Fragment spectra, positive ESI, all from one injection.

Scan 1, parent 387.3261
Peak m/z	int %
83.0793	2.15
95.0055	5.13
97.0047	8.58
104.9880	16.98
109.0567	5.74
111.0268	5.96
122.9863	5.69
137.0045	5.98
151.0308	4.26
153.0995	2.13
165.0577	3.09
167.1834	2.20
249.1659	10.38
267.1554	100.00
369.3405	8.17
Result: Composition C26H43O2+; not identified further. This scan alone may not settle the call. Some main peaks are unassigned, so the spectrum may be mixed. Elutes at 43.9 min.

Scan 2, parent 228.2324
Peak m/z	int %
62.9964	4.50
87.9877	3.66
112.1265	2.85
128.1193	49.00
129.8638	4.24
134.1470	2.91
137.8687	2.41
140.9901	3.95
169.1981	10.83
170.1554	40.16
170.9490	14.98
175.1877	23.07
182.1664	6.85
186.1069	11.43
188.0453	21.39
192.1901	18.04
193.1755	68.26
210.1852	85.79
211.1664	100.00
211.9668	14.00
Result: Ion formula probably C14H30NO+. This scan alone may not settle the call. Some main peaks are unassigned, so the spectrum may be mixed. Elutes at 44.1 min.

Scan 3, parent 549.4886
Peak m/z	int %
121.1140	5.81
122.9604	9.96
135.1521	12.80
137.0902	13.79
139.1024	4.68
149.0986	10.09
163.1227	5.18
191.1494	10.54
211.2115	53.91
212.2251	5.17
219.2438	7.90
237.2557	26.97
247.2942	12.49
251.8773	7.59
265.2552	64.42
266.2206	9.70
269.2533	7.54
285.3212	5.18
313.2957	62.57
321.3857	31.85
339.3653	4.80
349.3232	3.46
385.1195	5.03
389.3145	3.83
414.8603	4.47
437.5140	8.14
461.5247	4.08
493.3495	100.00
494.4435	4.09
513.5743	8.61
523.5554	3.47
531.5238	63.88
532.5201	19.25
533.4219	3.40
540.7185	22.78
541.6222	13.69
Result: Composition C35H65O4+; not identified further. This scan alone may not settle the call. Elutes at 44.3 min.

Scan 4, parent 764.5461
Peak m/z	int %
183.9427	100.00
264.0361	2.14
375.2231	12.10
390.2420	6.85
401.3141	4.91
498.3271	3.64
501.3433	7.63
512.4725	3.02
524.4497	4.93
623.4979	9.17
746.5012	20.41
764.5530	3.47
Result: Ion formula probably C40H79NO10P+. Another ion of the same compound would help confirm this. Some main peaks are unassigned, so the spectrum may be mixed. Elutes at 44.4 min.

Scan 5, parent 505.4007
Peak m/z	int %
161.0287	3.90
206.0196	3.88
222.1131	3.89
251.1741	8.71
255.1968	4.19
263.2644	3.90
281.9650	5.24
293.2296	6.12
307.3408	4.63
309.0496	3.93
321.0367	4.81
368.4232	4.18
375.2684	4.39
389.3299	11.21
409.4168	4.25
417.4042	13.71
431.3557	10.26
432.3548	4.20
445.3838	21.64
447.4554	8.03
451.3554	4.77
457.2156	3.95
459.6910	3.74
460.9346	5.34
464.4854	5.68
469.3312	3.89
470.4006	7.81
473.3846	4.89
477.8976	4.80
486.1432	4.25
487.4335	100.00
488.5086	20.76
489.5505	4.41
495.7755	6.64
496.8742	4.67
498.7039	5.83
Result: Ion formula probably C30H53N2O4+. This scan alone may not settle the call. Some main peaks are unassigned, so the spectrum may be mixed. Elutes at 44.4 min.

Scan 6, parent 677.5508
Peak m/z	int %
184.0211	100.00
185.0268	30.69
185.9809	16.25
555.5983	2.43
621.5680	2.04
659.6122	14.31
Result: Likely inorganic or metal-containing ion. This scan alone may not settle the call. Elutes at 44.6 min.

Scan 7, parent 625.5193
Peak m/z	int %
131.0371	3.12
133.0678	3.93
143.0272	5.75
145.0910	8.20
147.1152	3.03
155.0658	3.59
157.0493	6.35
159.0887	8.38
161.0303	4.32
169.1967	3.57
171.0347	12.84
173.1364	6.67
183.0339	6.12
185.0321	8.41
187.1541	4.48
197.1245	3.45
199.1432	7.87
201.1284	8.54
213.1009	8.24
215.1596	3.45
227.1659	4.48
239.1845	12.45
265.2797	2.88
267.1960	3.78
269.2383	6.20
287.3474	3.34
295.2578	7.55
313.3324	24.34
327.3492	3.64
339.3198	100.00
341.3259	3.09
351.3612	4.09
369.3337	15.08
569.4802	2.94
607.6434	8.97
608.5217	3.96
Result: Composition C41H69O4+; not identified further. This scan alone may not settle the call. Some main peaks are unassigned, so the spectrum may be mixed. Elutes at 44.8 min.

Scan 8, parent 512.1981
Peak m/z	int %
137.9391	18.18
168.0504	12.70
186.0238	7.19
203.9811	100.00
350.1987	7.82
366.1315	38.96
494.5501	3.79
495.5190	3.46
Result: Composition C20H34NO14+; not identified further. This scan alone may not settle the call. Some main peaks are unassigned, so the spectrum may be mixed. Elutes at 44.9 min.

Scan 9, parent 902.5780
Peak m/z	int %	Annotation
286.9318	100.00	C4H2NO12P+•
455.3283	23.66	C26H48O4P+
456.4288	38.79
469.4378	27.66
470.3932	43.77
485.3701	3.93
545.4524	2.72
598.8947	2.44
625.6522	3.48
639.7870	5.39
647.4706	10.56	C38H66NO5P+•
717.7272	4.93
740.6226	3.63
802.8591	2.43
817.6678	13.78
832.5802	2.25
839.8018	2.07
842.7101	2.06
843.5803	2.02
874.4797	2.29
884.8484	4.16
885.7888	6.13
Result: Ion formula probably C47H85NO13P+. Another ion of the same compound would help confirm this. Elutes at 45.0 min.

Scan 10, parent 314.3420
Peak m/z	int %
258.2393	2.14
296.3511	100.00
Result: Ion formula probably C20H44NO+. Some main peaks are unassigned, so the spectrum may be mixed. Elutes at 45.0 min.

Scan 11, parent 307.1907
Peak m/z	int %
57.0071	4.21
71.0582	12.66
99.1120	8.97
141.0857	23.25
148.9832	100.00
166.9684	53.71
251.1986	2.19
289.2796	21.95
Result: Composition C18H27O4+; not identified further. This scan alone may not settle the call. Some main peaks are unassigned, so the spectrum may be mixed. Elutes at 45.1 min.

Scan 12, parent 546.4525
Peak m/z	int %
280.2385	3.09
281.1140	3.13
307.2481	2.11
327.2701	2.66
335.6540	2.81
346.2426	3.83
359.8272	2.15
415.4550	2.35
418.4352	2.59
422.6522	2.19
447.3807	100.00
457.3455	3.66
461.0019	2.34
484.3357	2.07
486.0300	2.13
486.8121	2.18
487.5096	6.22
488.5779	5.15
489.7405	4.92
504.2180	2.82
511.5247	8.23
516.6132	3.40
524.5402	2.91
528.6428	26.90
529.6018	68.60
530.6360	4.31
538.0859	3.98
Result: Ion formula probably C34H60NO4+. This scan alone may not settle the call. Elutes at 45.2 min.

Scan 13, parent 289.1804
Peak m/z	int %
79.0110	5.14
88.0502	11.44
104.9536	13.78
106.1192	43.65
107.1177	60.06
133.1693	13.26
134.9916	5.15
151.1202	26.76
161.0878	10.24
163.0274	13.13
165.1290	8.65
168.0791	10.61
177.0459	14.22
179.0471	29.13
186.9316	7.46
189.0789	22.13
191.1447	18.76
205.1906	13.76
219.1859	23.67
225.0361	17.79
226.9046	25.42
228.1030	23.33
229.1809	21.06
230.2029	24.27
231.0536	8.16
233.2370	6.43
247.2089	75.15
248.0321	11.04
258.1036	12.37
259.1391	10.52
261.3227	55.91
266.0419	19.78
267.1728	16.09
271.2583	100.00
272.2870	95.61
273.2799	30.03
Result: Composition C18H25O3+; not identified further. This scan alone may not settle the call. Some main peaks are unassigned, so the spectrum may be mixed. Elutes at 45.2 min.

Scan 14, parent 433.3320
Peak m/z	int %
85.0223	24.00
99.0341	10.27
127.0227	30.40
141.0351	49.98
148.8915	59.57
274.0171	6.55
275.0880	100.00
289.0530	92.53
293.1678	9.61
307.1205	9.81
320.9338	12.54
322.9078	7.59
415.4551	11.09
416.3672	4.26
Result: Ion formula probably C27H45O4+. This scan alone may not settle the call. Some main peaks are unassigned, so the spectrum may be mixed. Elutes at 45.3 min.

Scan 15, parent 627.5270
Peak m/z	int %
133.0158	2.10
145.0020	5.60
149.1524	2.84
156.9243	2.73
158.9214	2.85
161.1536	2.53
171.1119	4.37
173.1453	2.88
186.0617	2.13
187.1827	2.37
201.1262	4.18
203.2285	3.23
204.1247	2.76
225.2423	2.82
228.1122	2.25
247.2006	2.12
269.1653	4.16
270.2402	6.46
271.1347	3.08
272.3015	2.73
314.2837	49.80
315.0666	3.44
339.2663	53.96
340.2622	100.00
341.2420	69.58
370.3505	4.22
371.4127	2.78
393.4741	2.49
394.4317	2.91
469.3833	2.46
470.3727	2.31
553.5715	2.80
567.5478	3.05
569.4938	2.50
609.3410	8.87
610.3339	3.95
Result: Ion formula probably C41H69O4+. What was isolated is the M+2 isotope of that ion. Elutes at 45.3 min.

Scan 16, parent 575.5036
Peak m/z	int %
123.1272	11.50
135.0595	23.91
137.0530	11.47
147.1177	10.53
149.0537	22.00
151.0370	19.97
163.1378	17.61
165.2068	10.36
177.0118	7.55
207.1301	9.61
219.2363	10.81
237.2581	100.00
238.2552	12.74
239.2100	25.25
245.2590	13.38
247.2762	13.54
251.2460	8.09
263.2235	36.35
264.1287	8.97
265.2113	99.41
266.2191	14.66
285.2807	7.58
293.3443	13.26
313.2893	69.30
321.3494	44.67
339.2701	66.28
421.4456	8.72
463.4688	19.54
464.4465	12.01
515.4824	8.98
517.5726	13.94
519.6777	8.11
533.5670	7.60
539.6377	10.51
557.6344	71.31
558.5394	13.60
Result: Ion formula probably C37H67O4+. Elutes at 45.4 min.

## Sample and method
Organism: Homo sapiens
Mass spectrometer: LTQ Orbitrap Velos
Sample: method: lipidomics, positive mode; treatment: icMERS-CoV infection; time: 0 hours; material: Calu-3 2B4 cells
Title: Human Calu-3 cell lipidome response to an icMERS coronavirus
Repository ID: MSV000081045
